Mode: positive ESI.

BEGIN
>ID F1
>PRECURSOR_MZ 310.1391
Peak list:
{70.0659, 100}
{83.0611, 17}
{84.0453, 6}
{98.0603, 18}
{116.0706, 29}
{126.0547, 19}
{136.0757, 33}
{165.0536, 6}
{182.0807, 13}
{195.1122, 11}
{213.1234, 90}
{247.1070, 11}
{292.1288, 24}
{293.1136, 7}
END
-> Tentatively Gln-Tyr, NC(=O)CCC(N)C(=O)NC(Cc1ccc(O)cc1)C(=O)O or a related isomer (C14H19N3O5, [M+H]+). Likely class: Carboxylic acids and derivatives. Estimated probability 0.53. Retention time: 214 s.
Possible structures for C14H19N3O5 [M+H]+ (probability): Gln-Tyr, NC(=O)CCC(N)C(=O)NC(Cc1ccc(O)cc1)C(=O)O: 0.53; other: 0.47
Peaks: 70.0659 = C4H8N+; 83.0611 = C4H7N2+; 84.0453 = C4H6NO+; 98.0603 = C5H8NO+; 116.0706 = C5H10NO2+ (loss of C9H10N2O3); 126.0547 = C6H8NO2+ (loss of C8H12N2O3); 136.0757 = C8H10NO+ (loss of C6H10N2O4); 182.0807 = C9H12NO3+ (loss of C5H8N2O2); 213.1234 = C10H17N2O3+ (loss of C4H3NO2); 293.1136 = C14H17N2O5+ (loss of NH3)

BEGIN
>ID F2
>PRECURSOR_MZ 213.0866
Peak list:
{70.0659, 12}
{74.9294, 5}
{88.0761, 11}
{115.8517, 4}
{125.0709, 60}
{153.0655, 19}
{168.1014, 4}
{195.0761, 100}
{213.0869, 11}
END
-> Tentatively O=C(O)CC1NC(=O)C2CCCN2C1=O or a related isomer (C9H12N2O4, [M+H]+). Estimated probability 0.57. Retention time: 215 s.
Possible structures for C9H12N2O4 [M+H]+ (probability): O=C(O)CC1NC(=O)C2CCCN2C1=O: 0.57; other: 0.43
Peaks: 70.0659 = C4H8N+ (loss of C5H5NO4); 88.0761 = C4H10NO+ (loss of C5H3NO3); 125.0709 = C6H9N2O+ (loss of C3H4O3); 153.0655 = C7H9N2O2+ (loss of C2H4O2); 195.0761 = C9H11N2O3+ (loss of H2O); 213.0869 = precursor

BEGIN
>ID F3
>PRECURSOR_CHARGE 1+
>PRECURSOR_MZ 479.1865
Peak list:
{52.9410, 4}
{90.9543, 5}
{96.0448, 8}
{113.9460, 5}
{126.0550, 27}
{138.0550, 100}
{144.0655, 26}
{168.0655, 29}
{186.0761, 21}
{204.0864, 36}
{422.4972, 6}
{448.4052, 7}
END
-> [M+H-H2O]+ of C19H32N2O13; probably (NAG)(NAM)-None, CC(=O)NC1C(OC2C(CO)OC(O)C(NC(C)=O)C2OC(C)C(=O)O)OC(CO)C(O)C1O or a near isomer. Likely class: Organooxygen compounds. Estimated probability 0.81. Retention time: 216 s.
Possible structures (probability): (NAG)(NAM)-None, CC(=O)NC1C(OC2C(CO)OC(O)C(NC(C)=O)C2OC(C)C(=O)O)OC(CO)C(O)C1O as [M+H-H2O]+: 0.48; (NAG)(anNAM)-None, CC(=O)NC1C(OC2C3COC(O3)C(NC(C)=O)C2OC(C)C(=O)O)OC(CO)C(O)C1O as [M+H]+: 0.07; beta-MurNAc-(1->4)-GlcpNAc, CC(=O)NC1C(O)OC(CO)C(OC2OC(CO)C(O)C(OC(C)C(=O)O)C2NC(C)=O)C1O as [M+H-H2O]+: 0.07; CC(=O)NC1C(OC(=O)C(C)OC2C(O)C(CO)OC(O)C2NC(C)=O)OC(CO)C(O)C1O as [M+H-H2O]+: 0.03; other: 0.35
Peaks: 96.0448 = C5H6NO+; 126.0550 = C6H8NO2+; 138.0550 = C7H8NO2+; 144.0655 = C6H10NO3+; 168.0655 = C8H10NO3+; 186.0761 = C8H12NO4+; 204.0864 = C8H14NO5+

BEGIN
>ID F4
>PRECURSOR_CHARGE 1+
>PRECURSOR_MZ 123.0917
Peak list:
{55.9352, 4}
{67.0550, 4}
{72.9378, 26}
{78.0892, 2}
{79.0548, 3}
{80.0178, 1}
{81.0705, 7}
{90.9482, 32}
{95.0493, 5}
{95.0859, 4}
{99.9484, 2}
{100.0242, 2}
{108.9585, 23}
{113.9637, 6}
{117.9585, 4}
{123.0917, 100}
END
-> Ion formula probably C7H11N2+. This spectrum alone may not be enough to confirm it. Retention time: 222 s.

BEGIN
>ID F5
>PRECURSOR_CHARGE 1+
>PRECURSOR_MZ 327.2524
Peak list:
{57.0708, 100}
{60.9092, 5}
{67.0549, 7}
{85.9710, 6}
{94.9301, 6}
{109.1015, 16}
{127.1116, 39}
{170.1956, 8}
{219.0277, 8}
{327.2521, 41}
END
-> Ion formula probably C19H35O4+. Retention time: 222 s.
Peaks: 57.0708 = C4H9+; 67.0549 = C5H7+; 109.1015 = C8H13+; 127.1116 = C8H15O+; 327.2521 = precursor

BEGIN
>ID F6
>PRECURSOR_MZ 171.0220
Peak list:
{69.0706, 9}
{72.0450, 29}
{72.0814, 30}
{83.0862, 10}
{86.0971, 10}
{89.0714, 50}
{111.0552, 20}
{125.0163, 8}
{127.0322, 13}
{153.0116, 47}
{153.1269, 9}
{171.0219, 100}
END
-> Losses from the precursor: H2O to 153.0116, CO2 to 127.0322, CH2O2 to 125.0163. By mass alone: 111.0552 C5H7N2O+, 72.0450 C3H6NO+. No formula scored well. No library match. Retention time: 226 s.

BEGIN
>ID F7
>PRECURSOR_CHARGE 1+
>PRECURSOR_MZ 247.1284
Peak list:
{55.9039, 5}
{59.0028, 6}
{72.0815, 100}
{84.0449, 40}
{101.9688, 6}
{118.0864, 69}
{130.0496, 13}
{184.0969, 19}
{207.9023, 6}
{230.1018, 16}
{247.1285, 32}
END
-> [M+H]+ of C10H18N2O5, probably gamma-glutamylvaline, CC(C)C(NC(=O)CCC(N)C(=O)O)C(=O)O. Estimated probability 0.70. Retention time: 226 s.
Possible structures for C10H18N2O5 [M+H]+ (probability): gamma-glutamylvaline, CC(C)C(NC(=O)CCC(N)C(=O)O)C(=O)O: 0.70; 2-amino-5-[[(1S)-1-carboxybutyl]amino]-5-oxopentanoic acid, CCCC(NC(=O)CCC(N)C(=O)O)C(=O)O: 0.04; other: 0.26
Peaks: 72.0815 = C4H10N+ valine immonium; 84.0449 = C4H6NO+ (loss of C6H13NO4); 118.0864 = C5H12NO2+ (*NC(C(=O)O)C(C)C); 130.0496 = C5H8NO3+ (*C(=O)CCC(N)C(=O)O); 184.0969 = C9H14NO3+ (loss of CH5NO2); 247.1285 = precursor

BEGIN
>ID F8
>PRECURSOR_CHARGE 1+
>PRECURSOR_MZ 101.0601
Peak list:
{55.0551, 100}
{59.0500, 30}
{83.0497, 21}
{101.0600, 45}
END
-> Losses from the precursor: H2O to 83.0497, C2H2O to 59.0500, CH2O2 to 55.0551. By mass alone: 83.0497 C5H7O+. No formula scored well. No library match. Retention time: 230 s.

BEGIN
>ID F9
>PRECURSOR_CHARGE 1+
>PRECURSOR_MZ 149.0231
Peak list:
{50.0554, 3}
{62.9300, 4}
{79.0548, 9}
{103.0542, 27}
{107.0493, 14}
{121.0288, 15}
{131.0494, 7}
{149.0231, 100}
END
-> Composition C8H5O3+; not identified further. Retention time: 235 s.

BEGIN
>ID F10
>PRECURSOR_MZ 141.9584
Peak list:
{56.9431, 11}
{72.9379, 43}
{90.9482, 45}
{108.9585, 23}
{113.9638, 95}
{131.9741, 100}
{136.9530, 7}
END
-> Likely inorganic or metal-containing ion. Estimated probability 0.80. Retention time: 236 s.

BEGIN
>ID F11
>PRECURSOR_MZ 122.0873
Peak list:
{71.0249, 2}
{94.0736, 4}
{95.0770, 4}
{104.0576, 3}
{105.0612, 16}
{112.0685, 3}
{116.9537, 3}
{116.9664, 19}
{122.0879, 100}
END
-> Losses from the precursor: NH3 to 105.0612, HCN to 95.0770. No formula scored well. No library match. Retention time: 241 s.

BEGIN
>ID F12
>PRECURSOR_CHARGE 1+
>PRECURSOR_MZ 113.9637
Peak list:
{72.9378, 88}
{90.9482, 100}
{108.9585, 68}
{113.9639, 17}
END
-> Reads as iron adduct ion (FeC2H4NO+). Estimated probability 0.97. Retention time: 243 s.

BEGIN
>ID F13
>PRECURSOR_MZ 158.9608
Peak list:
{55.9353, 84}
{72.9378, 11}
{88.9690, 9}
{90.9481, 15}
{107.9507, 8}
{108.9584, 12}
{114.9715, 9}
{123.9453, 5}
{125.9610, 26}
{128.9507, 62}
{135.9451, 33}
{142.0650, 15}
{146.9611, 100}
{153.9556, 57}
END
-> Likely inorganic or metal-containing ion. Estimated probability 0.80. Retention time: 243 s.

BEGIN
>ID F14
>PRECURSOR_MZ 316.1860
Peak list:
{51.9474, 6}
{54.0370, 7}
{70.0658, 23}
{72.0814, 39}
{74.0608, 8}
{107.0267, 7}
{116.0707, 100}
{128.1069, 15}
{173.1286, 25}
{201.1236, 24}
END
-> Tentatively Thr-Val-Pro, CC(C)C(NC(=O)C(N)C(C)O)C(=O)N1CCCC1C(=O)O or a related isomer (C14H25N3O5, [M+H]+). Estimated probability 0.51. Retention time: 245 s.
Possible structures for C14H25N3O5 [M+H]+ (probability): Thr-Val-Pro, CC(C)C(NC(=O)C(N)C(C)O)C(=O)N1CCCC1C(=O)O: 0.24; Val-Thr-Pro, CC(C)C(N)C(=O)NC(C(=O)N1CCCC1C(=O)O)C(C)O: 0.09; other: 0.67
Peaks: 70.0658 = C4H8N+; 72.0814 = C4H10N+; 74.0608 = C3H8NO+; 116.0707 = C5H10NO2+; 128.1069 = C7H14NO+ (loss of C7H12N2O4); 173.1286 = C8H17N2O2+ (loss of C6H9NO3); 201.1236 = C9H17N2O3+ (loss of C5H9NO2)

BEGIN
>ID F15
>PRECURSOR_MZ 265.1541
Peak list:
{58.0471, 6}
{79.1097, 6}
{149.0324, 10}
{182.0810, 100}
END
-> Ion formula probably C14H21N2O3+. Estimated probability 0.64. Retention time: 245 s.
Peaks: 182.0810 = C9H12NO3+ (loss of C5H9N)

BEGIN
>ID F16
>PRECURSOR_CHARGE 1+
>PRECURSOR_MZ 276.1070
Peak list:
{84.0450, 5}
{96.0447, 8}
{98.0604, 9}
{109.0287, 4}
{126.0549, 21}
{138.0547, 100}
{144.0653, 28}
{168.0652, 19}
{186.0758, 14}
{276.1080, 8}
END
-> [M+H-H2O]+ of C11H19NO8; probably N-Acetylmuramic Acid, CC(=O)NC1C(O)OC(CO)C(O)C1OC(C)C(=O)O or a near isomer. Estimated probability 0.82. Retention time: 246 s.
Possible structures (probability): N-Acetylmuramic Acid, CC(=O)NC1C(O)OC(CO)C(O)C1OC(C)C(=O)O as [M+H-H2O]+: 0.39; CC(O)=NC1C2OCC(O2)C(O)C1OC(C)C(=O)O as [M+H]+: 0.13; other: 0.48
Peaks: 84.0450 = C4H6NO+ (loss of C7H12O6); 96.0447 = C5H6NO+ (loss of C6H12O6); 98.0604 = C5H8NO+ (loss of C6H10O6); 109.0287 = C6H5O2+ (loss of C5H13NO5); 126.0549 = C6H8NO2+ (loss of C5H10O5); 138.0547 = C7H8NO2+ (loss of C4H10O5); 144.0653 = C6H10NO3+ (loss of C5H8O4); 168.0652 = C8H10NO3+ (loss of C3H8O4); 186.0758 = C8H12NO4+ (loss of C3H6O3); 276.1080 = precursor

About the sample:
Mass spectrometer: Q Exactive
Method: iterative inclusion list acquisition
Material: sewage sludge
Dataset: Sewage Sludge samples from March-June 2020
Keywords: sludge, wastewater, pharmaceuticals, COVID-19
